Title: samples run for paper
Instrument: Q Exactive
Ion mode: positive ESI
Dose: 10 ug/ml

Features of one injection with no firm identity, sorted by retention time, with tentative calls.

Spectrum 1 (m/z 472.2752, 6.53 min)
61.0293	212	C2H5O2+
69.0708	149	C5H9+
81.0708	95	C6H9+
99.0814	123	C6H11O+
103.0395	869	C4H7O3+
123.1172	317	C9H15+
155.1431	999	C10H19O+
173.1538	188	C10H21O2+
185.1536	772	C11H21O2+
215.1652	137	C12H23O3+
What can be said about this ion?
Ion C20H42NO11+, likely [M+NH4]+ of C20H38O11; structure open. Estimated probability 0.85.

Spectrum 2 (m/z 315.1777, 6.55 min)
57.0705	53	C4H9+
69.0707	107	C5H9+
71.0863	64	C5H11+
111.1170	82	C8H15+
196.7849	32
205.9887	41
225.1459	138
255.1585	58	C12H24NaO4+ (C2H4O2 lost)
285.1649	34
315.1781	999	C14H28NaO6+ precursor
What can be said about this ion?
Ion C14H28NaO6+, likely [M+Na]+ of C14H28O6; structure open. Another ion of the same compound would help confirm this. Estimated probability 0.79.

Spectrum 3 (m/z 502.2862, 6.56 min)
61.0292	292	C2H5O2+
69.0707	115	C5H9+
81.0706	75	C6H9+
83.0863	79	C6H11+
103.0394	999	C4H7O3+
123.1172	244	C9H15+
155.1431	712	C10H19O+
173.1534	106	C10H21O2+
185.1539	572	C11H21O2+
215.1643	146	C12H23O3+
What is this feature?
Ion C21H44NO12+, likely [M+NH4]+ of C21H40O12; structure open. Estimated probability 0.88.

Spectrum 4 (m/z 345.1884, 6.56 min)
57.0708	71	C4H9+
69.0707	150	C5H9+
71.0862	103	C5H11+
95.0166	24
95.0861	26	C7H11+
111.1171	100	C8H15+
225.1462	75	C11H22NaO3+
285.1674	47	C13H26NaO5+ (C2H4O2 lost)
315.1777	102
345.1886	999	C15H30NaO7+ precursor
Identity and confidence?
Tentative composition C15H30NaO7+. Estimated probability 0.59.

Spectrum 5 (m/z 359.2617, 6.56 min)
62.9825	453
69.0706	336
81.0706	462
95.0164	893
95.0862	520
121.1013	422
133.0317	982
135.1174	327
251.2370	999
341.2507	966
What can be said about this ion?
Low-mass fragments fit 135.1174 C10H15+, 121.1013 C9H13+, 95.0862 C7H11+, 81.0706 C6H9+, 69.0706 C5H9+. No confident formula. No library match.

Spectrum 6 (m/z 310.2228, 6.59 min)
55.0550	46	C4H7+
57.0707	324	C4H9+
69.0706	808	C5H9+
71.0863	512	C5H11+
83.0863	48	C6H11+
95.0861	41	C7H11+
97.1019	47	C7H13+
111.1172	999	C8H15+
143.1436	156	C9H19O+
160.1699	107	C9H22NO+
Which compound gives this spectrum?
Ion C14H32NO6+, likely [M+NH4]+ of C14H28O6; structure open. Estimated probability 0.85.

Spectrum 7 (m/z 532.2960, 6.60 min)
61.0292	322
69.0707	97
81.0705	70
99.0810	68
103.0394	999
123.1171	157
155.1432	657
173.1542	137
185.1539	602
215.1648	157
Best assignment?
Low-mass fragments fit 173.1542 C10H21O2+, 123.1171 C9H15+, 103.0394 C4H7O3+, 99.0810 C6H11O+, 81.0705 C6H9+, 69.0707 C5H9+, 61.0292 C2H5O2+. No confident formula. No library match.

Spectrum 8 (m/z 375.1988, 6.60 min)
57.0706	39	C4H9+
69.0706	108	C5H9+
71.0862	77	C5H11+
90.0671	14
111.1171	92	C8H15+
225.1457	59
255.1560	29
315.1786	102	C14H28NaO6+ (C2H4O2 lost)
345.1887	182	C15H30NaO7+ (CH2O lost)
375.1991	999	C16H32NaO8+ precursor
What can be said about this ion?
Ion C16H32NaO8+, likely [M+Na]+ of C16H32O8; structure open. Estimated probability 0.84.

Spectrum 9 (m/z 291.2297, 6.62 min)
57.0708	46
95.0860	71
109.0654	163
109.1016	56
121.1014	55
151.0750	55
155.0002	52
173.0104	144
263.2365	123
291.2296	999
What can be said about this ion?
Mass differences fit CO to 263.2365. Low-mass fragments fit 109.1016 C8H13+, 95.0860 C7H11+. No confident formula. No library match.

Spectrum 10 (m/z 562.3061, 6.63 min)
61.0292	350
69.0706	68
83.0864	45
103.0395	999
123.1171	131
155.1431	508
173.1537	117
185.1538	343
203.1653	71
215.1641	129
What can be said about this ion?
Low-mass fragments fit 123.1171 C9H15+, 103.0395 C4H7O3+, 69.0706 C5H9+, 61.0292 C2H5O2+. Tentative formulas, best first: C36H40N3O3+ (90% of fragment height). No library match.

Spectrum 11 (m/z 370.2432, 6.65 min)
57.0707	256	C4H9+
61.0293	32
69.0707	940	C5H9+
71.0863	451	C5H11+
103.0395	31
111.1172	999	C8H15+
113.1327	81	C8H17+
143.1432	171	C9H19O+
160.1700	57	C9H22NO+
191.1645	39
Best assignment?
Tentative composition C16H36NO8+. Estimated probability 0.60.

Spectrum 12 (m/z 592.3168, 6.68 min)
61.0292	339	C2H5O2+
69.0707	71	C5H9+
81.0707	49	C6H9+
103.0395	999	C4H7O3+
123.1171	112	C9H15+
155.1432	378	C10H19O+
173.1540	119	C10H21O2+
185.1538	286	C11H21O2+
203.1641	40
215.1645	101	C12H23O3+
What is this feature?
Tentative composition C24H50NO15+. Estimated probability 0.66.

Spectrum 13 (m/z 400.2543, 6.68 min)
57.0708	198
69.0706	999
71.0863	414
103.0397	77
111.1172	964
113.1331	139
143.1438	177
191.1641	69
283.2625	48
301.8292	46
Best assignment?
Tentative formulas, best first: C17H38NO9+ (56% of fragment height). Top candidate: [M+NH4]+ of C17H34O9. If C17H38NO9+: fragment formulas: 191.1641 C10H23O3+, 143.1438 C9H19O+, 113.1331 C8H17+, 111.1172 C8H15+, 103.0397 C4H7O3+, 71.0863 C5H11+, 69.0706 C5H9+, 57.0708 C4H9+. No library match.

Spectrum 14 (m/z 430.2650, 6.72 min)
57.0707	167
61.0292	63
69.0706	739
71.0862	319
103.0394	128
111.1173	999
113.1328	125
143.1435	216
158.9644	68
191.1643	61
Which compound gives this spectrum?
Tentative formulas, best first: C18H40NO10+ (73% of fragment height). Top candidate: [M+NH4]+ of C18H36O10. If C18H40NO10+: fragments: 191.1643 C10H23O3+, 143.1435 C9H19O+, 113.1328 C8H17+, 111.1173 C8H15+, 103.0394 C4H7O3+, 71.0862 C5H11+, 69.0706 C5H9+, 61.0292 C2H5O2+, 57.0707 C4H9+. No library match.

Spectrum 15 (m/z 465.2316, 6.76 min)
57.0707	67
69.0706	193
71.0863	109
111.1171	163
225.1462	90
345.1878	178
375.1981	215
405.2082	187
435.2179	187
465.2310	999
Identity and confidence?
Low-mass fragments fit 111.1171 C8H15+, 71.0863 C5H11+, 69.0706 C5H9+, 57.0707 C4H9+. No confident formula. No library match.

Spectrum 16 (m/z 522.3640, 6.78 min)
69.0709	56	C5H9+
71.0498	92	C4H7O+
85.0291	152	C4H5O2+
95.0861	63	C7H11+
97.0656	67	C6H9O+
107.0860	68	C8H11+
111.1173	59	C8H15+
135.1171	379	C10H15+
153.1276	999	C10H17O+
171.1381	750	C10H19O2+
What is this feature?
[M+NH4]+ of C26H48O9; probably Rha-C10-C10, CCCCCCCC(CC(=O)O)OC(=O)CC(CCCCCCC)OC1OC(C)C(O)C(O)C1O or a near isomer. Likely class: Fatty Acyls. Estimated probability 0.75.
Candidates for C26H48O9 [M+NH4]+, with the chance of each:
Rha-C10-C10, CCCCCCCC(CC(=O)O)OC(=O)CC(CCCCCCC)OC1OC(C)C(O)C(O)C1O, p=75%
something else, p=25%

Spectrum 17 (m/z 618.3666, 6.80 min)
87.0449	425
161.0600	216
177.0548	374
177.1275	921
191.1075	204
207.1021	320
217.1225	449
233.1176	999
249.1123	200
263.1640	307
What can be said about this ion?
Low-mass fragments fit 87.0449 C4H7O2+. No confident formula. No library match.

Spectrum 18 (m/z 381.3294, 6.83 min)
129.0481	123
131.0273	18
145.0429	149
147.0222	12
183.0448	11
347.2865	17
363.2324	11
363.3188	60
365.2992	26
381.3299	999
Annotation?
No confident formula. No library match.

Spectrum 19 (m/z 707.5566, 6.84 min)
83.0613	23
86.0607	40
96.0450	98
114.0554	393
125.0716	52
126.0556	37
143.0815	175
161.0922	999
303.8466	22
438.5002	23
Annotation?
Tentative formulas, best first: C41H75N2O7+ (72% of fragment height). If C41H75N2O7+: fragment formulas: 161.0922 C6H13N2O3+, 143.0815 C6H11N2O2+, 125.0716 C6H9N2O+, 114.0554 C5H8NO2+, 96.0450 C5H6NO+. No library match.

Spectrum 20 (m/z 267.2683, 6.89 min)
55.0551	187	C4H7+
67.0550	248	C5H7+
69.0706	277	C5H9+
81.0705	643	C6H9+
83.0862	526	C6H11+
95.0861	999	C7H11+
97.1019	351	C7H13+
109.1016	700	C8H13+
111.1175	189	C8H15+
123.1170	251	C9H15+
Identity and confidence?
Tentatively the lipid FOH 18:2 (C18H34O, [M+H]+). Estimated probability 0.53.

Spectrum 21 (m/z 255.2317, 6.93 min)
57.0707	419	C4H9+
67.0550	365	C5H7+
81.0705	542	C6H9+
95.0862	589	C7H11+
109.1014	473	C8H13+
121.1015	304	C9H13+
131.0856	314
173.1327	999
185.1328	320
255.2322	437	C16H31O2+ precursor
What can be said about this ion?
The ion is C16H31O2+. Estimated probability 1.00.

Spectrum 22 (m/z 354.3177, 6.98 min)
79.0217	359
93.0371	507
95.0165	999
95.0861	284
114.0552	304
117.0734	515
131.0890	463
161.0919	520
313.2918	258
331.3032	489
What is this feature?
Low-mass fragments fit 114.0552 C5H8NO2+, 95.0861 C7H11+. No confident formula. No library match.

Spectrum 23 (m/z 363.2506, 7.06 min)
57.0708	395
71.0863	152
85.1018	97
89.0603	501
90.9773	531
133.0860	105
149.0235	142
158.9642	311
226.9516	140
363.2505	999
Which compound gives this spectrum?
Low-mass fragments fit 89.0603 C4H9O2+, 85.1018 C6H13+, 71.0863 C5H11+. No confident formula. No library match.

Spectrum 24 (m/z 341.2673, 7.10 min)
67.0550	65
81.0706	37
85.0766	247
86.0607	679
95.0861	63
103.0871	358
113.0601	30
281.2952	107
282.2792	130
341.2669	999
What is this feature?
Low-mass fragments fit 103.0871 C4H11N2O+, 95.0861 C7H11+, 86.0607 C4H8NO+, 85.0766 C4H9N2+, 81.0706 C6H9+, 67.0550 C5H7+. No confident formula. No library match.

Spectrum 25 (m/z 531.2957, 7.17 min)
87.0448	929	C4H7O2+
106.0685	38
121.0651	999	C8H9O+ (*Cc1ccc(O)c(C)c1)
163.0760	57	C10H11O2+ (*C(=O)CCc1ccc(O)c(C)c1)
177.1275	976	C12H17O+ (*Cc1cc(C)c(O)c(C(C)(C)C)c1)
200.0485	35
207.1019	877	C12H15O3+ (*CCOC(=O)CCc1ccc(O)c(C)c1)
219.1371	54
263.1649	268	C16H23O3+ (*CCOC(=O)CCc1cc(C)c(O)c(C(C)(C)C)c1)
326.8844	35
Annotation?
Likely Cc1cc(CCC(=O)OCCOCCOCCOC(=O)CCc2cc(C)c(O)c(C(C)(C)C)c2)ccc1O (C30H42O8, [M+H]+). Likely class: Benzene and substituted derivatives. Estimated probability 0.72.
Candidates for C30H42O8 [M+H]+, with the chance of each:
Cc1cc(CCC(=O)OCCOCCOCCOC(=O)CCc2cc(C)c(O)c(C(C)(C)C)c2)ccc1O, p=72%
something else, p=28%

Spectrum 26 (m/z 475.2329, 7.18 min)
73.0407	26
87.0447	631	C4H7O2+
90.0269	22
121.0651	999	C8H9O+
207.1018	557	C12H15O3+
317.8862	23
Annotation?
Tentative composition C26H35O8+. Estimated probability 0.65.
Candidates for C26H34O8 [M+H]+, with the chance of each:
Cc1cc(CCC(=O)OCCOCCOCCOC(=O)CCc2ccc(O)c(C)c2)ccc1O, p=23%
COc1ccc(CCC(=O)OCCOCCOCCOC(=O)CCc2ccc(OC)cc2)cc1 (in silico), p=5%
something else, p=72%

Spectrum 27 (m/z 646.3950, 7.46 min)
57.9373	25
87.0447	249	C4H7O2+
102.0519	31
121.0652	75	C8H9O+
163.0752	59	C10H11O2+
177.1276	999	C12H17O+
207.1021	213	C12H15O3+
219.2159	34
263.1644	470	C16H23O3+
305.1748	678	C18H25O4+
Identity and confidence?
Ion C36H56NO9+, likely [M+NH4]+ of C36H52O9; structure open. Estimated probability 0.86.
Candidates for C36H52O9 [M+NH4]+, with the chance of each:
CC(=O)Oc1c(C)cc(CCC(=O)OCCOCCOCCOC(=O)CCc2cc(C)c(O)c(C(C)(C)C)c2)cc1C(C)(C)C (in silico), p=20%
something else, p=80%

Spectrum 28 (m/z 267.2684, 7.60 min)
57.0707	159	C4H9+
67.0551	139	C5H7+
69.0707	301	C5H9+
81.0706	603	C6H9+
83.0862	693	C6H11+
95.0861	999	C7H11+
97.1018	460	C7H13+
109.1016	707	C8H13+
111.1176	164	C8H15+
123.1173	246	C9H15+
Best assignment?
Tentatively the lipid FOH 18:2 (C18H34O, [M+H]+). Estimated probability 0.53.

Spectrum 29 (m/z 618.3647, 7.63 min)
87.0447	608	C4H7O2+
121.0650	377	C8H9O+
152.8995	50
163.0752	241	C10H11O2+
177.1277	996	C12H17O+
191.1067	863	C12H15O2+
207.1017	795	C12H15O3+
219.1383	120	C14H19O2+
263.1647	450	C16H23O3+
277.1434	999
Identity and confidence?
Ion C34H52NO9+, likely [M+NH4]+ of C34H48O9; structure open. Estimated probability 0.93.

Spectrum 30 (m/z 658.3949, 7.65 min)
87.0447	353	C4H7O2+
121.0651	90	C8H9O+
163.0754	86	C10H11O2+
175.0762	55	C11H11O2+
177.1275	999	C12H17O+
207.1015	250	C12H15O3+
217.0858	59	C13H13O3+
231.1376	90
263.1642	426	C16H23O3+
317.1753	647	C19H25O4+
Identity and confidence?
Tentative composition C37H56NO9+. Estimated probability 0.66.

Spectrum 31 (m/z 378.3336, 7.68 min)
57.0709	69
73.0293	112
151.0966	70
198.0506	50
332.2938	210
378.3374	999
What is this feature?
Mass differences fit C2H6O to 332.2938. Low-mass fragments fit 73.0293 C3H5O2+. No confident formula. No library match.

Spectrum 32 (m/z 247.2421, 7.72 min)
81.0706	141	C6H9+
93.0704	144	C7H9+
95.0861	146	C7H11+
107.0859	133	C8H11+
109.1019	80	C8H13+
121.1014	250	C9H13+
124.0872	999
135.1170	299	C10H15+
149.1328	161	C11H17+ (C7H14 lost)
247.2422	411	C18H31+ precursor
Best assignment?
The ion is C18H31+. Estimated probability 1.00.
Candidates, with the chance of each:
octadeca-7,9,12-trien-6-ol, CCCCCC=CCC=CC=CC(O)CCCCC as [M+H-H2O]+, p=16%
octadeca-9,12,15-trien-8-ol, CCC=CCC=CCC=CC(O)CCCCCCC as [M+H-H2O]+, p=8%
octadeca-3,6,9,12-tetraene, CCC=CCC=CCC=CCC=CCCCCC as [M+H]+, p=6%
something else, p=70%

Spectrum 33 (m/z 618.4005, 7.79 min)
87.0448	347	C4H7O2+
121.0652	183	C8H9O+
135.0807	257	C9H11O+
163.0753	128	C10H11O2+
177.1277	828	C12H17O+
191.1432	999	C13H19O+
207.1019	333	C12H15O3+
221.1170	248
263.1647	486	C16H23O3+
277.1803	752	C17H25O3+
Annotation?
Ion C35H56NO8+, likely [M+NH4]+ of C35H52O8; structure open. Likely class: Benzene and substituted derivatives. Estimated probability 0.93.
Candidates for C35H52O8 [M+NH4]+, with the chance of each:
COc1c(C)cc(CCC(=O)OCCOCCOCCOC(=O)CCc2cc(C)c(O)c(C(C)(C)C)c2)cc1C(C)(C)C, p=6%
CCC(C)(C)c1cc(CCC(=O)OCCOCCOCCOC(=O)CCc2cc(C)c(O)c(C(C)(C)C)c2)cc(C)c1O (in silico), p=5%
Cc1cc(CCC(=O)OCCOCCOCCOC(=O)CCc2cc(C(C)(C)C)c(O)c(C)c2C)cc(C(C)(C)C)c1O (in silico), p=3%
something else, p=86%

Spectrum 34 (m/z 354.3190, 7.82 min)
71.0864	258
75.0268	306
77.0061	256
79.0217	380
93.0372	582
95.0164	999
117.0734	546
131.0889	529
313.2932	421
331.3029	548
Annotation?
Low-mass fragments fit 71.0864 C5H11+. No confident formula. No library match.
